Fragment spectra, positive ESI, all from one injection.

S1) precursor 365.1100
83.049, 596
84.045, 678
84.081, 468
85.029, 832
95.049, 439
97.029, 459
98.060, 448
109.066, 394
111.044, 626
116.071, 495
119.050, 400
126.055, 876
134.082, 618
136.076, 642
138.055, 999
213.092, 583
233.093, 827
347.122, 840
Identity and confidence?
Small ions: 138.055 C7H8NO2+, 136.076 C8H10NO+, 134.082 C5H12NO3+, 126.055 C6H8NO2+, 116.071 C5H10NO2+, 111.044 C6H7O2+, 98.060 C5H8NO+, 97.029 C5H5O2+, 95.049 C6H7O+, 85.029 C4H5O2+, 84.081 C5H10N+, 84.045 C4H6NO+, 83.049 C5H7O+. Commonly read as 136.076 (tyrosine immonium), 84.081 (lysine or pipecolate immonium), 84.045 (glutamate or glutamine fragment), though other structures fit. Eluted at 0.6 min.

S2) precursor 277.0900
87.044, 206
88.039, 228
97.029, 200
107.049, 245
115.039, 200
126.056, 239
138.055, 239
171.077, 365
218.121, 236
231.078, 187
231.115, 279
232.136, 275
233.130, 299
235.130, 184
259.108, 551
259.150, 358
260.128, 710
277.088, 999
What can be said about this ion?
Small ions: 138.055 C7H8NO2+, 115.039 C5H7O3+, 107.049 C7H7O+, 97.029 C5H5O2+, 88.039 C3H6NO2+, 87.044 C4H7O2+. Eluted at 0.7 min.

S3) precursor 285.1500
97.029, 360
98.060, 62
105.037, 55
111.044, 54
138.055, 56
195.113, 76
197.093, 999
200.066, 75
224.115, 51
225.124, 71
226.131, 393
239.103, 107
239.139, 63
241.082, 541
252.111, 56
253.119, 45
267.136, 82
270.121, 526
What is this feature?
Small ions: 111.044 C6H7O2+, 97.029 C5H5O2+. Eluted at 0.7 min.

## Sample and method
Source given for the study: environmental samples
Instrument: Q Exactive
Material: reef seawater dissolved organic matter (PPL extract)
Setting: coral reef, Moorea
Extract: solid-phase extraction (PPL)
Study: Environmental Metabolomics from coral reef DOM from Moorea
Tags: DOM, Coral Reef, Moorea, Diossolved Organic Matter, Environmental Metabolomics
